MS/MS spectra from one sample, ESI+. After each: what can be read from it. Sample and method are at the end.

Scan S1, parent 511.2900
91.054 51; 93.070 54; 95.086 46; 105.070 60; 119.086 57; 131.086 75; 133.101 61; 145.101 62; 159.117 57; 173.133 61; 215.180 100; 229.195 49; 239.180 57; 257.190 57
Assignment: Likely the lipid MGMG 18:5 (C27H42O9, [M+H]+). Estimated probability 0.78. Elutes at 9.3 min.
Annotated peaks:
91.054 C7H7+
93.070 C7H9+
95.086 C7H11+
105.070 C8H9+
119.086 C9H11+
131.086 C10H11+
133.101 C10H13+
145.101 C11H13+
159.117 C12H15+
173.133 C13H17+
215.180 C16H23+
229.195 C17H25+
239.180 C18H23+
257.190 C18H25O+

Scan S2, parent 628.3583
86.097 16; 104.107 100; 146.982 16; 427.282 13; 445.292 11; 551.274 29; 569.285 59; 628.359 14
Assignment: Tentatively the lipid PC 22:2;O (C30H56NO9P, [M+Na]+). Estimated probability 0.55. Elutes at 9.5 min.
Annotated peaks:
86.097 C5H12N+
104.107 C5H14NO+
146.982 C2H5NaO4P+
569.285 C27H47NaO9P+ loss of C3H9N
628.359 precursor

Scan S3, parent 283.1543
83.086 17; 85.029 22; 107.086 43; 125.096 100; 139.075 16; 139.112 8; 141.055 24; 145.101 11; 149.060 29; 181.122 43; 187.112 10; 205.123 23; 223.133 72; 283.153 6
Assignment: C15H23O5+; most likely C15H22O5 as [M+H]+. No structure assigned. Estimated probability 0.89. Elutes at 7.9 min.
Annotated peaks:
83.086 C6H11+
85.029 C4H5O2+
107.086 C8H11+
125.096 C8H13O+
139.075 C8H11O2+
139.112 C9H15O+
141.055 C7H9O3+
145.101 C11H13+
149.060 C9H9O2+
181.122 C11H17O2+
187.112 C13H15O+ loss of C2H8O4
205.123 C13H17O2+ loss of C2H6O3
223.133 C13H19O3+ loss of C2H4O2
283.153 precursor

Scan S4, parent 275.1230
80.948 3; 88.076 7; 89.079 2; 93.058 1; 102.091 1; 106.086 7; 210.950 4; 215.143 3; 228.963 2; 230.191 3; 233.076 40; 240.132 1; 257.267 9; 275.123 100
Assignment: Mass differences fit C3H6 to 233.076. Low-mass fragments fit 106.086 C4H12NO2+, 88.076 C4H10NO+. Elutes at 8.8 min.

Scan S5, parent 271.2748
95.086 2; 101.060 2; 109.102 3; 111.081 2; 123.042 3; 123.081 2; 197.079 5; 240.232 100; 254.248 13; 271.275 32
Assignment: Tentatively N-[3-(methylamino)propyl]dodecanamide, CCCCCCCCCCCC(=O)NCCCNC or a related isomer (C16H34N2O, [M+H]+). Estimated probability 0.66. Elutes at 8.6 min.
Possible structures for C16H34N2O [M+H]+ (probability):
0.66 N-[3-(methylamino)propyl]dodecanamide, CCCCCCCCCCCC(=O)NCCCNC
0.34 other
Annotated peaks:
240.232 C15H30NO+ loss of CH5N
254.248 C16H32NO+ loss of NH3
271.275 precursor

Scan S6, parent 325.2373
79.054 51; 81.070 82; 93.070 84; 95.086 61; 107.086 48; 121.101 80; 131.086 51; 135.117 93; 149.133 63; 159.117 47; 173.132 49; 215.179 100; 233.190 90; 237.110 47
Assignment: Likely the lipid MG 16:3 (C19H32O4, [M+H]+). Estimated probability 0.85. Elutes at 9.5 min.
Annotated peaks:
79.054 C6H7+
81.070 C6H9+
93.070 C7H9+
95.086 C7H11+
107.086 C8H11+
121.101 C9H13+
131.086 C10H11+
135.117 C10H15+
149.133 C11H17+
159.117 C12H15+
173.132 C13H17+
215.179 C16H23+
233.190 C16H25O+ loss of C3H8O3

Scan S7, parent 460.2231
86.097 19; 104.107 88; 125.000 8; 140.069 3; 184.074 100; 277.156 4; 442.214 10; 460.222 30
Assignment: Low-mass fragments fit 104.107 C5H14NO+, 86.097 C5H12N+. Tentative formulas, best first: C23H36NNaO5P+ 0.11. Elutes at 7.9 min.

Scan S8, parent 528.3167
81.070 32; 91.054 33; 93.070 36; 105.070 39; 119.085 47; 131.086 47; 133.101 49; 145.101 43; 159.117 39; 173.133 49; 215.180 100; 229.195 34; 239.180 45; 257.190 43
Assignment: Tentative composition C27H46NO9+. Estimated probability 0.60. Elutes at 9.7 min.
Annotated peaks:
81.070 C6H9+
91.054 C7H7+
93.070 C7H9+
105.070 C8H9+
119.085 C9H11+
131.086 C10H11+
133.101 C10H13+
145.101 C11H13+
159.117 C12H15+
173.133 C13H17+
215.180 C16H23+
229.195 C17H25+
239.180 C18H23+
257.190 C18H25O+

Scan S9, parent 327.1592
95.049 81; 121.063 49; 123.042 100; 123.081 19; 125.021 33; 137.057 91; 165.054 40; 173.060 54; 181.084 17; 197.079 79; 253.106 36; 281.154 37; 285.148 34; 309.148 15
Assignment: C20H23O4+; most likely C20H22O4 as [M+H]+. No structure assigned. Elutes at 8.4 min.

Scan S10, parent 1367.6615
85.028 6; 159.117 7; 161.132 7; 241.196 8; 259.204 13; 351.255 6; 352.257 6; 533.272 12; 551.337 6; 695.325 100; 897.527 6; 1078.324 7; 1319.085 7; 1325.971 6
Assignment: Composition C66H104NaO28+; not identified further. Another ion of the same compound would help confirm this. Some main peaks are unassigned, so the spectrum may be mixed. Elutes at 9.3 min.

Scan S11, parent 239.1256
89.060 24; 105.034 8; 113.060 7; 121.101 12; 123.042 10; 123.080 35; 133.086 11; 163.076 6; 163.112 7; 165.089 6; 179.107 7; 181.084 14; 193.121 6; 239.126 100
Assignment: Tentative composition C11H20NaO4+. The call may need more than this one scan. Estimated probability 0.72. Elutes at 7.9 min.
Annotated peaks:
89.060 C4H9O2+
105.034 C7H5O+
113.060 C6H9O2+
121.101 C9H13+
123.042 C5H8NaO2+
123.080 C8H11O+
133.086 C6H13O3+
163.112 C11H15O+ loss of H5NaO3
165.089 C8H14NaO2+ loss of C3H6O2
179.107 C11H15O2+ loss of H5NaO2
181.084 C8H14NaO3+ loss of C3H6O
239.126 precursor

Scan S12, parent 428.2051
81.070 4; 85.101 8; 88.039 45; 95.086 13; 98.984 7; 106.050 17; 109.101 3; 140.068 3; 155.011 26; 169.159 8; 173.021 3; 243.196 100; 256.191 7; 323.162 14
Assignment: Likely the lipid LPS 11:0 (C17H34NO9P, [M+H]+). Estimated probability 0.76. Elutes at 7.9 min.
Annotated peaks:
85.101 C6H13+
88.039 C3H6NO2+
95.086 C7H11+
98.984 H4O4P+
106.050 C3H8NO3+
155.011 C3H8O5P+
169.159 C11H21O+
243.196 C14H27O3+
256.191 C14H26NO3+
323.162 C14H28O6P+

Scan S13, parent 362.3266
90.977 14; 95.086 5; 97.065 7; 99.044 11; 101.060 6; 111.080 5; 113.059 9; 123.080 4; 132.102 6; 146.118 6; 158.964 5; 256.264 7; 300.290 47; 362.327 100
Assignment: Tentative composition C20H44NO4+. Estimated probability 0.57. Elutes at 8.9 min.
Annotated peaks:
95.086 C7H11+
97.065 C6H9O+
99.044 C5H7O2+
101.060 C5H9O2+
111.080 C7H11O+
113.059 C6H9O2+
123.080 C8H11O+
132.102 C6H14NO2+
146.118 C7H16NO2+
256.264 C16H34NO+
300.290 C18H38NO2+ loss of C2H6O2
362.327 precursor

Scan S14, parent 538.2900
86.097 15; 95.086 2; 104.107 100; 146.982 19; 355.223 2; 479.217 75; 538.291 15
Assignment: Tentatively the lipid LPC 18:4 (C26H46NO7P, [M+Na]+). Estimated probability 0.59. Elutes at 9.5 min.
Annotated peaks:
86.097 C5H12N+
104.107 C5H14NO+
146.982 C2H5NaO4P+
479.217 C23H37NaO7P+ loss of C3H9N
538.291 precursor

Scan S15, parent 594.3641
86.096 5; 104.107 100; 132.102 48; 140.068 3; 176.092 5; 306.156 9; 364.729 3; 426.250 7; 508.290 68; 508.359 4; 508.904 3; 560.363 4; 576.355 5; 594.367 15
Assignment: Tentative formulas, best first: C32H52NO9+ 0.89. Assuming C32H52NO9+: main product ions: 576.355 C32H50NO8+, 508.290 C27H42NO8+, 426.250 C22H36NO7+, 306.156 C13H24NO7+, 176.092 C7H14NO4+, 132.102 C6H14NO2+, 104.107 C5H14NO+, 86.096 C5H12N+. Elutes at 9.4 min.

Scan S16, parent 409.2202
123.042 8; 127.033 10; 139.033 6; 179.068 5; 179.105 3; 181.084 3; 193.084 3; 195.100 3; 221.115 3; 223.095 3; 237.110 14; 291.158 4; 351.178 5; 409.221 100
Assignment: Tentative composition C20H34NaO7+. The call may need more than this one scan. Estimated probability 0.65. Elutes at 8.2 min.
Annotated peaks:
123.042 C5H8NaO2+
179.068 C8H12NaO3+
179.105 C9H16NaO2+
181.084 C8H14NaO3+
193.084 C9H14NaO3+
195.100 C9H16NaO3+
221.115 C11H18NaO3+
223.095 C10H16NaO4+
237.110 C11H18NaO4+
291.158 C15H24NaO4+
351.178 C17H28NaO6+ loss of C3H6O
409.221 precursor

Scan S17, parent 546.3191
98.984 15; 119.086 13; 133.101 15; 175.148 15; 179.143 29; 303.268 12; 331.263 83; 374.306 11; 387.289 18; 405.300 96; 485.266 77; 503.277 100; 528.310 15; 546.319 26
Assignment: C27H49NO8P+; most likely C27H48NO8P as [M+H]+. No structure assigned. Likely class: Glycerophospholipids. Estimated probability 0.89. Elutes at 9.5 min.
Possible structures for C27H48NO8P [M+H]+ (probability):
0.09 CCCCCc1oc(C=CCCCCCCCCC(=O)OCC(O)COP(=O)(O)OCCN)c(C)c1C (in silico)
0.03 CCCCCc1oc(C=CCCCCCCCCC(=O)OC(CO)COP(=O)(O)OCCN)c(C)c1C (in silico)
0.88 other
Annotated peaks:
98.984 H4O4P+
119.086 C9H11+
133.101 C10H13+
175.148 C13H19+
179.143 C12H19O+
303.268 C21H35O+
331.263 C22H35O2+
374.306 C24H40NO2+
387.289 C25H39O3+
405.300 C25H41O4+
485.266 C25H42O7P+ loss of C2H7NO
503.277 C25H44O8P+ loss of C2H5N
528.310 C27H47NO7P+ loss of H2O
546.319 precursor

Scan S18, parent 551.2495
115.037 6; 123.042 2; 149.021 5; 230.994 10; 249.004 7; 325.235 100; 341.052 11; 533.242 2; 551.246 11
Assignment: Likely the lipid SQMG 14:0 (C23H44O11S, [M+Na]+). Estimated probability 0.80. Elutes at 9.6 min.
Annotated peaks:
115.037 C3H8NaO3+
230.994 C6H8NaO6S+
325.235 C17H34NaO4+
341.052 C9H18NaO10S+
551.246 precursor

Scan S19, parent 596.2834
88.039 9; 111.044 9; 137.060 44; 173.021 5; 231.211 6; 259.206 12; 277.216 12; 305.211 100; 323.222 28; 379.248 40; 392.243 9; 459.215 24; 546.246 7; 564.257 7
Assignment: Low-mass fragments fit 111.044 C6H7O2+, 88.039 C3H6NO2+. Tentative formulas, best first: C26H47NO12P+ 0.37; C31H43NNaO9+ 0.12. Elutes at 8.7 min.

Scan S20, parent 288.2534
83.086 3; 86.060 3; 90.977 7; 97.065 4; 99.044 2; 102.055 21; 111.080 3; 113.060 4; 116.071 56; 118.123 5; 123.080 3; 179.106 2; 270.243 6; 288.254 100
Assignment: Tentatively 2-(dodecylamino)-3-hydroxybutanoic acid, CCCCCCCCCCCCNC(C(=O)O)C(C)O or a related isomer (C16H33NO3, [M+H]+). Estimated probability 0.51. Elutes at 9.0 min.
Possible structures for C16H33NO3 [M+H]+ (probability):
0.42 2-(dodecylamino)-3-hydroxybutanoic acid, CCCCCCCCCCCCNC(C(=O)O)C(C)O
0.04 CCCCCCCCCCCCCNC(CO)C(=O)O
0.54 other
Annotated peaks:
83.086 C6H11+
86.060 C4H8NO+
97.065 C6H9O+
102.055 C4H8NO2+
111.080 C7H11O+
113.060 C6H9O2+
116.071 C5H10NO2+
118.123 C6H16NO+
123.080 C8H11O+
270.243 C16H32NO2+ loss of H2O
288.254 precursor

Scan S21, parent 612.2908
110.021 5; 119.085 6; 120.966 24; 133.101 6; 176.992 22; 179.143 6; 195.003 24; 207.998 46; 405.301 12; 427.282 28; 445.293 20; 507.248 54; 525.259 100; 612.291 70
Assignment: Tentatively the lipid PS 22:3 (C28H48NO10P, [M+Na]+). Estimated probability 0.64. Elutes at 9.4 min.
Annotated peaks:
110.021 C3H5NNaO2+
119.085 C9H11+
133.101 C10H13+
176.992 C3H7NaO5P+
179.143 C12H19O+
195.003 C3H9NaO6P+
207.998 C3H8NNaO6P+
405.301 C25H41O4+
507.248 C25H41NaO7P+
525.259 C25H43NaO8P+ loss of C3H5NO2
612.291 precursor

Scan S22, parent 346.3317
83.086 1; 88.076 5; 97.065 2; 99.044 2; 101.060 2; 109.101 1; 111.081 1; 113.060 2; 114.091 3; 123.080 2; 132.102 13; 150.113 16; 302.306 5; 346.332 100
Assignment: C20H44NO3+; most likely C20H44NO3 as [M]+. No structure assigned. Estimated probability 0.75. Elutes at 9.6 min.
Possible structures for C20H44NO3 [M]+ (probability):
0.41 tris(2-hydroxyethyl)-tetradecylazanium, CCCCCCCCCCCCCC[N+](CCO)(CCO)CCO
0.59 other
Annotated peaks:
83.086 C6H11+
88.076 C4H10NO+
97.065 C6H9O+
99.044 C5H7O2+
101.060 C5H9O2+
109.101 C8H13+
111.081 C7H11O+
113.060 C6H9O2+
114.091 C6H12NO+
123.080 C8H11O+
132.102 C6H14NO2+
150.113 C6H16NO3+
302.306 C18H40NO2+ loss of C2H4O
346.332 precursor

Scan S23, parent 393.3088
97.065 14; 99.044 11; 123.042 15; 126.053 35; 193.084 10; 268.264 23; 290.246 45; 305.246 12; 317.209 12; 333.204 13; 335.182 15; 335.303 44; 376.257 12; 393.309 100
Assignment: Tentatively Myristamidopropyl betaine, CCCCCCCCCCCCCC(=O)NCCC[N+](C)(C)CC(=O)[O-] or a related isomer (C21H42N2O3, [M+Na]+). Likely class: Carboxylic acids and derivatives. This scan alone may not settle the call. Estimated probability 0.69. Elutes at 9.6 min.
Possible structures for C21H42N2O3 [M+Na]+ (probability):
0.69 Myristamidopropyl betaine, CCCCCCCCCCCCCC(=O)NCCC[N+](C)(C)CC(=O)[O-]
0.31 other
Annotated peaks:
97.065 C6H9O+
99.044 C5H7O2+
123.042 C5H8NaO2+
126.053 C4H9NNaO2+
193.084 C9H14NaO3+
268.264 C17H34NO+
290.246 C17H33NNaO+
305.246 C18H34NaO2+ loss of C3H8N2O
335.303 C19H40N2NaO+ loss of C2H2O2
393.309 precursor

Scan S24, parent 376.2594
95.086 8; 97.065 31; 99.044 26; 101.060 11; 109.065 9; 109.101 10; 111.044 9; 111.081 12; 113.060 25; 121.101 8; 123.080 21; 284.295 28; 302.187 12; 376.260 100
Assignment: C21H34N3O3+; most likely C21H33N3O3 as [M+H]+. No structure assigned. Estimated probability 0.88. Elutes at 9.5 min.
Possible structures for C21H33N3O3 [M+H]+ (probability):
0.43 CC(C)(C)C(=O)Nc1cc(NC(=O)C(C)(C)C)cc(NC(=O)C(C)(C)C)c1
0.04 N-[3,5-bis(2-methylbutanoylamino)phenyl]-2-methylbutanamide, CCC(C)C(=O)Nc1cc(NC(=O)C(C)CC)cc(NC(=O)C(C)CC)c1
0.03 CC(C)CC(=O)Nc1cc(NC(=O)C(C)(C)C)cc(NC(=O)C(C)(C)C)c1
0.50 other
Annotated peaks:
95.086 C7H11+
97.065 C6H9O+
99.044 C5H7O2+
101.060 C5H9O2+
109.065 C7H9O+
109.101 C8H13+
111.044 C6H7O2+
111.081 C7H11O+
113.060 C6H9O2+
121.101 C9H13+
123.080 C8H11O+
302.187 C17H24N3O2+ loss of C4H10O
376.260 precursor

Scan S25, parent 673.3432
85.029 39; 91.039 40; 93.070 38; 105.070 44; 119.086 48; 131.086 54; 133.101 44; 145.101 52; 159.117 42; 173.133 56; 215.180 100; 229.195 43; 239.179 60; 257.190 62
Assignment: Tentative composition C33H53O14+. Elutes at 9.3 min.
Annotated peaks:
85.029 C4H5O2+
91.039 C3H7O3+
93.070 C7H9+
105.070 C8H9+
119.086 C9H11+
131.086 C10H11+
133.101 C10H13+
145.101 C11H13+
159.117 C12H15+
173.133 C13H17+
215.180 C16H23+
229.195 C17H25+
239.179 C18H23+
257.190 C18H25O+

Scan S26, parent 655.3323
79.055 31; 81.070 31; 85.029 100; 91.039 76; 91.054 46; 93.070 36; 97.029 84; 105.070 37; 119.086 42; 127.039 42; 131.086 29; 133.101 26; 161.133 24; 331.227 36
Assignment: Tentative composition C33H51O13+. Elutes at 9.3 min.
Annotated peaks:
79.055 C6H7+
81.070 C6H9+
85.029 C4H5O2+
91.039 C3H7O3+
91.054 C7H7+
93.070 C7H9+
97.029 C5H5O2+
105.070 C8H9+
119.086 C9H11+
127.039 C6H7O3+
131.086 C10H11+
133.101 C10H13+
161.133 C12H17+
331.227 C21H31O3+

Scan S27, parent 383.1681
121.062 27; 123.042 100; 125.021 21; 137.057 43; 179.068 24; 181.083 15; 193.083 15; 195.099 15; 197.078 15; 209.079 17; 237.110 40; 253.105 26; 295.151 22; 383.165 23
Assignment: C17H28NaO8+; most likely C17H28O8 as [M+Na]+. No structure assigned. Estimated probability 0.81. Elutes at 8.2 min.
Annotated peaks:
121.062 C6H10NaO+
123.042 C5H8NaO2+
125.021 C4H6NaO3+
137.057 C6H10NaO2+
179.068 C8H12NaO3+
181.083 C8H14NaO3+
193.083 C9H14NaO3+
195.099 C9H16NaO3+
197.078 C8H14NaO4+
209.079 C9H14NaO4+
237.110 C11H18NaO4+
253.105 C11H18NaO5+
295.151 C14H24NaO5+ loss of C3H4O3
383.165 precursor

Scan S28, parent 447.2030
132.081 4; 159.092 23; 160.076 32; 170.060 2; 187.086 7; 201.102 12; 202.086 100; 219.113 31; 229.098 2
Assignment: Tentatively COC(=O)C(Cc1c[nH]c2ccccc12)NC(=O)C(Cc1c[nH]c2ccccc12)NC(C)=O or a related isomer (C25H26N4O4, [M+H]+). Likely class: Carboxylic acids and derivatives. Estimated probability 0.64. Elutes at 8.0 min.
Possible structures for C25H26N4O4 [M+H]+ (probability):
0.64 COC(=O)C(Cc1c[nH]c2ccccc12)NC(=O)C(Cc1c[nH]c2ccccc12)NC(C)=O
0.36 other
Annotated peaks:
132.081 C9H10N+
159.092 C10H11N2+
160.076 C10H10NO+
187.086 C11H11N2O+
201.102 C12H13N2O+
202.086 C12H12NO2+
219.113 C12H15N2O2+

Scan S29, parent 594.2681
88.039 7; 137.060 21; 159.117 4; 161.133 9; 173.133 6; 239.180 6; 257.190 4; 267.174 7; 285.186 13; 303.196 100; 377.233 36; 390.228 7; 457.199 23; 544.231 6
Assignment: Tentative formulas, best first: C26H45NO12P+ 0.81; C31H41NNaO9+ 0.08. Assuming C26H45NO12P+: main product ions: 544.231 C25H39NO10P+, 457.199 C22H34O8P+, 390.228 C22H32NO5+, 377.233 C22H33O5+, 303.196 C19H27O3+, 285.186 C19H25O2+, 267.174 C19H23O+, 257.190 C18H25O+, 239.180 C18H23+, 173.133 C13H17+, 161.133 C12H17+, 159.117 C12H15+, 137.060 C8H9O2+, 88.039 C3H6NO2+. Elutes at 8.2 min.

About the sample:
Organism listed for the study: Coral
Mass spectrometer: Q Exactive
Sample: material: whole coral
Study: Coral Organelles
Tags: Coral, non-targted metabolomics
